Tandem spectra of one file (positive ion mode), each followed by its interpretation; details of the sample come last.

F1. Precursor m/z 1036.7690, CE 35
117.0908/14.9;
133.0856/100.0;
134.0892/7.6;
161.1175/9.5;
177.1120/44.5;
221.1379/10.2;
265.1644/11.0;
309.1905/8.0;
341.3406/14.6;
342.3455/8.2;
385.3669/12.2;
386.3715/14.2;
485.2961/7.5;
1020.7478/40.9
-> Tentatively CCCCCCCCCCCCCCCCCCOCCOCCOCCOCCOCCOCCOCCOCCOCCOCCOCCOCCOCCOCCOCCOCCOCCO or a related isomer (C52H106O18, [M+NH4]+). (p = 0.52). Retention time: 199 s.
Possible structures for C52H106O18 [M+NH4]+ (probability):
  CCCCCCCCCCCCCCCCCCOCCOCCOCCOCCOCCOCCOCCOCCOCCOCCOCCOCCOCCOCCOCCOCCOCCO, p=0.26
  something else, p=0.74
Peak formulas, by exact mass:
  m/z 117.0908 C6H13O2+
  m/z 161.1175 C8H17O3+
  m/z 221.1379 C10H21O5+
  m/z 265.1644 C12H25O6+
  m/z 309.1905 C14H29O7+
  m/z 341.3406 C22H45O2+
  m/z 385.3669 C24H49O3+
  m/z 485.2961 C22H45O11+

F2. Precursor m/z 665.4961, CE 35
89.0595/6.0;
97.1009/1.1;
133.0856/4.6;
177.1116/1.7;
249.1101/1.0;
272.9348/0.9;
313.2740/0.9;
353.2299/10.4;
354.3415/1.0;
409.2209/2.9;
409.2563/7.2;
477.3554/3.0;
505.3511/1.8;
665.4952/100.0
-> C37H70NaO8+; most likely C37H70O8 as [M+Na]+. No structure assigned. (p = 0.82) The spectrum may be mixed. Retention time: 199 s.
Peak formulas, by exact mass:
  m/z 97.1009 C7H13+
  m/z 249.1101 C12H18NaO4+
  m/z 313.2740 C19H37O3+
  m/z 353.2299 C18H34NaO5+
  m/z 409.2563 C21H38NaO6+
  m/z 477.3554 C27H50NaO5+ (C10H20O3 lost)
  m/z 665.4952 C37H70NaO8+ (precursor)

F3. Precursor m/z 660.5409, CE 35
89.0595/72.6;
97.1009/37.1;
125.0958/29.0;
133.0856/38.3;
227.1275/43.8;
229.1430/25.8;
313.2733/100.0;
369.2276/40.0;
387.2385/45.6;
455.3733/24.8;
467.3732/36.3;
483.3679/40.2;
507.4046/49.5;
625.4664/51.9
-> Ion formula probably C37H74NO8+. (p = 0.69) The spectrum may be mixed. Retention time: 199 s.
Peak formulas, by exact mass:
  m/z 97.1009 C7H13+
  m/z 125.0958 C8H13O+
  m/z 227.1275 C12H19O4+
  m/z 229.1430 C12H21O4+
  m/z 313.2733 C19H37O3+
  m/z 455.3733 C27H51O5+

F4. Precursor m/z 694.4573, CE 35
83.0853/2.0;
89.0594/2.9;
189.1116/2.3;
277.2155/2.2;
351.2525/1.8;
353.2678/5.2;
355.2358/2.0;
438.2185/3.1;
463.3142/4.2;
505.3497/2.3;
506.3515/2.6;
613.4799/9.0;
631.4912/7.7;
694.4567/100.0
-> Ion formula probably C37H66NaO10+. The selected precursor is its M+1 isotope peak. The spectrum may be mixed. Retention time: 199 s.

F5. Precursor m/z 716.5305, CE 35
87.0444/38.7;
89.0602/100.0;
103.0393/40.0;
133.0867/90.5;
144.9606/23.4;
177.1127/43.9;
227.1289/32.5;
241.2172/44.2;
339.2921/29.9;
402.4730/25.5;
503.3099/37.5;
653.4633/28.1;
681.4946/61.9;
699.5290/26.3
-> Losses from the precursor: H2O + NH3 to 681.4946. Low-mass fragments fit 103.0393 C4H7O3+, 89.0602 C4H9O2+, 87.0444 C4H7O2+. Commonly read as 89.0602 (polyethylene glycol unit), though other structures fit. No formula scored well. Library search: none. Retention time: 200 s.

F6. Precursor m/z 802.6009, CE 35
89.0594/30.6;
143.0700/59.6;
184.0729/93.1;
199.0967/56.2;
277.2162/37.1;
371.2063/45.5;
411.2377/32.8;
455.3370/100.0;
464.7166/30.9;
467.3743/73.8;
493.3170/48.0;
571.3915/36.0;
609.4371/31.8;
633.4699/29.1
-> Low-mass fragments fit 143.0700 C7H11O3+, 89.0594 C4H9O2+. Commonly read as 89.0594 (polyethylene glycol unit), though other structures fit. No formula scored well. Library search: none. Retention time: 201 s.

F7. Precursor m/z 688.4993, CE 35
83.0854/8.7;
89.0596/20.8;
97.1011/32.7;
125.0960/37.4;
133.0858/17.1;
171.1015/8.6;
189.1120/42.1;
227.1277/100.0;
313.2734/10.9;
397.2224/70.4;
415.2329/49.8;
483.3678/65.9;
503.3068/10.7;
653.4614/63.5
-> Ion formula probably C37H70NO10+. The spectrum may be mixed. Retention time: 201 s.
Peak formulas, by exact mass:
  m/z 83.0854 C6H11+
  m/z 97.1011 C7H13+
  m/z 125.0960 C8H13O+
  m/z 171.1015 C9H15O3+
  m/z 189.1120 C9H17O4+
  m/z 227.1277 C12H19O4+
  m/z 313.2734 C19H37O3+
  m/z 415.2329 C21H35O8+
  m/z 483.3678 C28H51O6+
  m/z 503.3068 C25H45NO9+•
  m/z 653.4614 C37H65O9+ (H2O + NH3 lost)

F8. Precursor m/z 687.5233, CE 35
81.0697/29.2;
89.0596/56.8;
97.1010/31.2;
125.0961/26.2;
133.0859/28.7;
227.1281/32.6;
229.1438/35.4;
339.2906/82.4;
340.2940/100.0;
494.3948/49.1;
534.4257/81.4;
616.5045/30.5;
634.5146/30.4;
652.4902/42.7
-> Low-mass fragments fit 125.0961 C8H13O+, 97.1010 C7H13+, 89.0596 C4H9O2+, 81.0697 C6H9+. Commonly read as 89.0596 (polyethylene glycol unit), though other structures fit. No formula scored well. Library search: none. The spectrum may be mixed. Retention time: 201 s.

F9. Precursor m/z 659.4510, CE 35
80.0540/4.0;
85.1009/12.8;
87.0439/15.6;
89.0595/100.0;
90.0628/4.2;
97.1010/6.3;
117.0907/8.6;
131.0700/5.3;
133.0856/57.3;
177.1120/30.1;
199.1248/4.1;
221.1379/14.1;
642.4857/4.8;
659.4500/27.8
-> Ion formula probably C39H63O8+. This spectrum alone may not be enough to confirm it. (p = 0.59) The spectrum may be mixed. Retention time: 201 s.
Possible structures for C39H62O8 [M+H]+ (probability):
  C=CC=CCCC1OC2CCC3(C)OC4C(O)CC5(C)OC(CCC=C(C)C(C)=CCO)C(C)CC5OC4CC3OC2CCC1(C)O, p=0.31
  something else, p=0.69
Peak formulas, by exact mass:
  m/z 85.1009 C6H13+
  m/z 87.0439 C4H7O2+
  m/z 97.1010 C7H13+
  m/z 117.0907 C6H13O2+
  m/z 131.0700 C6H11O3+
  m/z 659.4500 C39H63O8+ (precursor)

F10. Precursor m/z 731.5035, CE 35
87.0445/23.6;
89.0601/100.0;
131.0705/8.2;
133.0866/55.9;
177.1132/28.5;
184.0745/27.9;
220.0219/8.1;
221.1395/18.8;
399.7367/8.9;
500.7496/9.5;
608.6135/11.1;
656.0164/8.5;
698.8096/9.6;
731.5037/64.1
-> Low-mass fragments fit 131.0705 C6H11O3+, 89.0601 C4H9O2+, 87.0445 C4H7O2+. Commonly read as 89.0601 (polyethylene glycol unit), though other structures fit. No formula scored well. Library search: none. Retention time: 202 s.

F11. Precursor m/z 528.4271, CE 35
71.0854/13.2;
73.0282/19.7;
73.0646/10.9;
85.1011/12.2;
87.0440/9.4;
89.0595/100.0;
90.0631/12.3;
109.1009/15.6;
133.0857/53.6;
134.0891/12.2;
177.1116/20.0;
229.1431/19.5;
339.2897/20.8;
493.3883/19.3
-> Ion formula probably C30H58NO6+. The spectrum may be mixed. Retention time: 202 s.
Peak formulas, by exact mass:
  m/z 71.0854 C5H11+
  m/z 73.0282 C3H5O2+
  m/z 73.0646 C4H9O+
  m/z 85.1011 C6H13+
  m/z 87.0440 C4H7O2+
  m/z 109.1009 C8H13+
  m/z 229.1431 C12H21O4+
  m/z 339.2897 C21H39O3+ (C9H19NO3 lost)
  m/z 493.3883 C30H53O5+ (H2O + NH3 lost)

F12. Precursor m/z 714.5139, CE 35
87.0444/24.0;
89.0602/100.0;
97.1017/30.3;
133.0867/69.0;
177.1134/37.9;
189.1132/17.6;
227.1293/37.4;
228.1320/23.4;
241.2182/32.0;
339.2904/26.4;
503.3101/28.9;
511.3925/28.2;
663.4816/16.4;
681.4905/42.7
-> Low-mass fragments fit 89.0602 C4H9O2+, 87.0444 C4H7O2+. Commonly read as 89.0602 (polyethylene glycol unit), though other structures fit. No formula scored well. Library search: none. The spectrum may be mixed. Retention time: 203 s.

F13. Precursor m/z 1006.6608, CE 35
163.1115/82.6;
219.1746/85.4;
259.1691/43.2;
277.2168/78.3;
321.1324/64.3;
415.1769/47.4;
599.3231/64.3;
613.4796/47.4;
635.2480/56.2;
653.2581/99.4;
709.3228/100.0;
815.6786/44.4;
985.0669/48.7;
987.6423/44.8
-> Low-mass fragments fit 163.1115 C11H15O+. No formula scored well. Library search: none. Retention time: 203 s.

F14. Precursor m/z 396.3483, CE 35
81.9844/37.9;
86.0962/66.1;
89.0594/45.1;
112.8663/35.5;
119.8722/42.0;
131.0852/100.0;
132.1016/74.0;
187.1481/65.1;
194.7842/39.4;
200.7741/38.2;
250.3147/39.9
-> Ion formula probably C24H46NO3+. This scan alone may not settle the call. (p = 0.69). Retention time: 204 s.
Peak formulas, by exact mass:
  m/z 86.0962 C5H12N+
  m/z 131.0852 C10H11+
  m/z 132.1016 C6H14NO2+
  m/z 187.1481 C14H19+

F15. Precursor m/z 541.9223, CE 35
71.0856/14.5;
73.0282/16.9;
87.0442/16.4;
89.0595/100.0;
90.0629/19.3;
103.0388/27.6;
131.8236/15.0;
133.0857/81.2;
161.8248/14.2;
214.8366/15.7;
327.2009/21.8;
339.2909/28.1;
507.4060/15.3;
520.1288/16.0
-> Low-mass fragments fit 103.0388 C4H7O3+, 89.0595 C4H9O2+, 87.0442 C4H7O2+, 73.0282 C3H5O2+, 71.0856 C5H11+. Commonly read as 89.0595 (polyethylene glycol unit), though other structures fit. No formula scored well. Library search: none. The spectrum may be mixed. Retention time: 204 s.

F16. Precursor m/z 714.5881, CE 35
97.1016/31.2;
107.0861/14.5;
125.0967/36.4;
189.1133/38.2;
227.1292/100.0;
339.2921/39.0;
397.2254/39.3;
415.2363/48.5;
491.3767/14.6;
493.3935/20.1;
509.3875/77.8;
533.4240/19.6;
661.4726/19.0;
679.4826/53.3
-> Low-mass fragments fit 97.1016 C7H13+. No formula scored well. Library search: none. Retention time: 205 s.

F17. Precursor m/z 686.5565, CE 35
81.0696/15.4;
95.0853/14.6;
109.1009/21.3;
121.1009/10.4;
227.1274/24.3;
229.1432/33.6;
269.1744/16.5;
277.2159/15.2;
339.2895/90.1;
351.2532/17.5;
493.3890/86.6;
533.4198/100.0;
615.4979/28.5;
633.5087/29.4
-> Ion formula probably C39H76NO8+. (p = 0.76). Retention time: 205 s.
Peak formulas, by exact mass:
  m/z 81.0696 C6H9+
  m/z 95.0853 C7H11+
  m/z 109.1009 C8H13+
  m/z 121.1009 C9H13+
  m/z 227.1274 C12H19O4+
  m/z 229.1432 C12H21O4+
  m/z 269.1744 C15H25O4+
  m/z 277.2159 C18H29O2+
  m/z 339.2895 C21H39O3+
  m/z 351.2532 C21H35O4+
  m/z 615.4979 C39H67O5+ (H9NO3 lost)
  m/z 633.5087 C39H69O6+ (2 H2O + NH3 lost)

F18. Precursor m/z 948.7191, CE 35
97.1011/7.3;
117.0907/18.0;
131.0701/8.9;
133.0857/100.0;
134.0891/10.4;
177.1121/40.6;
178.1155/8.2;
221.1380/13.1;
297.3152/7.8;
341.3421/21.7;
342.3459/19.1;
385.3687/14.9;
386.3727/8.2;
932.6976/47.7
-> Tentatively CCCCCCCCCCCCCCCCCCOCCOCCOCCOCCOCCOCCOCCOCCOCCOCCOCCOCCOCCOCCOCCO or a related isomer (C48H98O16, [M+NH4]+). (p = 0.52). Retention time: 206 s.
Possible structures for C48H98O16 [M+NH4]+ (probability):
  CCCCCCCCCCCCCCCCCCOCCOCCOCCOCCOCCOCCOCCOCCOCCOCCOCCOCCOCCOCCOCCO, p=0.42
  something else, p=0.58
Peak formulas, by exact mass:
  m/z 97.1011 C7H13+
  m/z 117.0907 C6H13O2+
  m/z 131.0701 C6H11O3+
  m/z 221.1380 C10H21O5+
  m/z 297.3152 C20H41O+
  m/z 341.3421 C22H45O2+
  m/z 385.3687 C27H47N+•

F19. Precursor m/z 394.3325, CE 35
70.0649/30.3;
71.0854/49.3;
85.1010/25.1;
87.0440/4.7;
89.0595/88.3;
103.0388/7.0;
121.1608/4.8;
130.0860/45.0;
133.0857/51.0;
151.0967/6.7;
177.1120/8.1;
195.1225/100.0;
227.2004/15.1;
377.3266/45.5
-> Ion formula probably C24H44NO3+. This scan alone may not settle the call. (p = 0.70) The spectrum may be mixed. Retention time: 206 s.
Peak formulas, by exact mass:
  m/z 70.0649 C4H8N+
  m/z 71.0854 C5H11+
  m/z 85.1010 C6H13+
  m/z 87.0440 C4H7O2+
  m/z 103.0388 C4H7O3+
  m/z 130.0860 C6H12NO2+
  m/z 227.2004 C14H27O2+ (C10H17NO lost)
  m/z 377.3266 C24H43NO2+•

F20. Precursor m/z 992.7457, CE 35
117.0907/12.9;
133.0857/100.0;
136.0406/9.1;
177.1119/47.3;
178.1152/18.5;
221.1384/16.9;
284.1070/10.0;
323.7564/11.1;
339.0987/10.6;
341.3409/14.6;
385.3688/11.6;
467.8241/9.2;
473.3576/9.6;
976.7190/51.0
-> Tentatively CCCCCCCCCCCCCCCCCCOCCOCCOCCOCCOCCOCCOCCOCCOCCOCCOCCOCCOCCOCCOCCOCCO or a related isomer (C50H102O17, [M+NH4]+). Likely class: Organooxygen compounds. (p = 0.52). Retention time: 207 s.
Possible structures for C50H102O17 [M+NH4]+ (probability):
  CCCCCCCCCCCCCCCCCCOCCOCCOCCOCCOCCOCCOCCOCCOCCOCCOCCOCCOCCOCCOCCOCCO, p=0.31
  CC(C)CCCCCCCCCCCCCCCOCCOCCOCCOCCOCCOCCOCCOCCOCCOCCOCCOCCOCCOCCOCCOCCO, p=0.05
  CCCCCCCCCCCCCCCCCCCOCC(CO)OCCOCCOCCOCCOCCOCCOCCOCCOCCOCCOCCOCCOCCOCCO (in silico), p=0.03
  something else, p=0.61
Peak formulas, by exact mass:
  m/z 117.0907 C6H13O2+
  m/z 221.1384 C10H21O5+
  m/z 284.1070 C20H14NO+
  m/z 341.3409 C22H45O2+
  m/z 385.3688 C27H47N+•

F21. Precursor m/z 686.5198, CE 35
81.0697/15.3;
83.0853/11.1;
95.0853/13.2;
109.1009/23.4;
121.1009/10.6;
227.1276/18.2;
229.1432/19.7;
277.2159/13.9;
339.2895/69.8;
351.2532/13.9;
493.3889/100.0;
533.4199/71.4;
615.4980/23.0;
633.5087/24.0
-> Ion formula probably C38H72NO9+. The spectrum may be mixed. Retention time: 208 s.
Peak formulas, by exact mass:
  m/z 81.0697 C6H9+
  m/z 83.0853 C6H11+
  m/z 95.0853 C7H11+
  m/z 109.1009 C8H13+
  m/z 121.1009 C9H13+
  m/z 227.1276 C12H19O4+
  m/z 229.1432 C12H21O4+
  m/z 277.2159 C18H29O2+
  m/z 339.2895 C21H39O3+
  m/z 351.2532 C21H35O4+
  m/z 493.3889 C30H53O5+ (C8H19NO4 lost)

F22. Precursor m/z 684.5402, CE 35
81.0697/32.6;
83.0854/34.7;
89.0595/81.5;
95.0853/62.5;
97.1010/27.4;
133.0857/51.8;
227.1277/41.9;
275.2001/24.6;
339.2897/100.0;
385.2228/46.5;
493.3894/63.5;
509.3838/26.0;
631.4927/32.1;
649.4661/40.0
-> Ion formula probably C39H74NO8+. (p = 0.54). Retention time: 208 s.
Peak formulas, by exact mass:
  m/z 81.0697 C6H9+
  m/z 83.0854 C6H11+
  m/z 95.0853 C7H11+
  m/z 97.1010 C7H13+
  m/z 227.1277 C12H19O4+
  m/z 275.2001 C18H27O2+
  m/z 339.2897 C21H39O3+
  m/z 385.2228 C20H33O7+
  m/z 493.3894 C30H53O5+ (C9H21NO3 lost)
  m/z 509.3838 C30H53O6+ (C9H21NO2 lost)
  m/z 631.4927 C39H67O6+ (2 H2O + NH3 lost)

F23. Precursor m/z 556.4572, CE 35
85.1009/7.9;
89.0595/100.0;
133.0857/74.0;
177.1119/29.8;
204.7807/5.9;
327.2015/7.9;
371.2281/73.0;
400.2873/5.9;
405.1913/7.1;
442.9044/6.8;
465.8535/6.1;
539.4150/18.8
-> Low-mass fragments fit 89.0595 C4H9O2+, 85.1009 C6H13+. Commonly read as 89.0595 (polyethylene glycol unit), though other structures fit. No formula scored well. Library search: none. Retention time: 209 s.

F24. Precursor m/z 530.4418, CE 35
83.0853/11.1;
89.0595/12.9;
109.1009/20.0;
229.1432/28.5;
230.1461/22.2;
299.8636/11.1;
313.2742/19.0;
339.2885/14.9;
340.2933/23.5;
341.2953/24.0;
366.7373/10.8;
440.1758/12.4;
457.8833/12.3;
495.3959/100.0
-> Ion formula probably C30H60NO6+. Retention time: 209 s.

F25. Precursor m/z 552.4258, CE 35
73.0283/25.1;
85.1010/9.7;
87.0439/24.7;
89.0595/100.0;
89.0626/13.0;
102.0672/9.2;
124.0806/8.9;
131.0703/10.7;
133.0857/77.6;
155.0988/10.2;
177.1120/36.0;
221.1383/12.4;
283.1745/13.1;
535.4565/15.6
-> Low-mass fragments fit 131.0703 C6H11O3+, 89.0595 C4H9O2+, 87.0439 C4H7O2+, 85.1010 C6H13+, 73.0283 C3H5O2+. Commonly read as 89.0595 (polyethylene glycol unit), though other structures fit. No formula scored well. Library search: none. Retention time: 210 s.

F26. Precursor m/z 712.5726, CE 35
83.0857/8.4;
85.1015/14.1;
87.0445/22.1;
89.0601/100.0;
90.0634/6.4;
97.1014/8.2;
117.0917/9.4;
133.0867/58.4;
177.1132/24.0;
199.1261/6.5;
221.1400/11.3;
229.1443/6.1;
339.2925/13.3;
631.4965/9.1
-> Low-mass fragments fit 97.1014 C7H13+, 89.0601 C4H9O2+, 87.0445 C4H7O2+, 85.1015 C6H13+, 83.0857 C6H11+. Commonly read as 89.0601 (polyethylene glycol unit), though other structures fit. No formula scored well. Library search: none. The spectrum may be mixed. Retention time: 211 s.

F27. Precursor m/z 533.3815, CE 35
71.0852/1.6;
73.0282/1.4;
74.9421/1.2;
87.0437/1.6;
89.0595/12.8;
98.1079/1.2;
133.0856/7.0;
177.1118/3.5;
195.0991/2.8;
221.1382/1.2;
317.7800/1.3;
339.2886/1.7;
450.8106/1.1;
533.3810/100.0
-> Low-mass fragments fit 89.0595 C4H9O2+, 87.0437 C4H7O2+, 73.0282 C3H5O2+, 71.0852 C5H11+. Commonly read as 89.0595 (polyethylene glycol unit), though other structures fit. No formula scored well. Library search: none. Retention time: 211 s.

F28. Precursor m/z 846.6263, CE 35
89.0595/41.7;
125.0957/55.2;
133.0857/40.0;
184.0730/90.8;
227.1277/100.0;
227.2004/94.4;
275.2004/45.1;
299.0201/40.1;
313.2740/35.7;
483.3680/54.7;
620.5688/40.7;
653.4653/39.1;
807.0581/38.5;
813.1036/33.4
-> Low-mass fragments fit 125.0957 C8H13O+, 89.0595 C4H9O2+. Commonly read as 89.0595 (polyethylene glycol unit), though other structures fit. No formula scored well. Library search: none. Retention time: 212 s.

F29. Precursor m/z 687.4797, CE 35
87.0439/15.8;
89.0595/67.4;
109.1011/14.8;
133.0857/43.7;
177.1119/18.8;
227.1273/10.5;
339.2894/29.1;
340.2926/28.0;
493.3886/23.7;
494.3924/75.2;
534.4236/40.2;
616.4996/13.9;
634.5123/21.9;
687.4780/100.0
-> Low-mass fragments fit 109.1011 C8H13+, 89.0595 C4H9O2+, 87.0439 C4H7O2+. Commonly read as 89.0595 (polyethylene glycol unit), though other structures fit. No formula scored well. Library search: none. Retention time: 212 s.

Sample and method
Species: Homo sapiens
Acquired on: Obitrap ID-X Tribrid
Run details: material: tibial bone; decomposition stage: Fresh; time: 2-10 days (fresh, pre-placement); method: reversed-phase C18, positive ESI, lipidomics; clinical group: deceased body donor
Title: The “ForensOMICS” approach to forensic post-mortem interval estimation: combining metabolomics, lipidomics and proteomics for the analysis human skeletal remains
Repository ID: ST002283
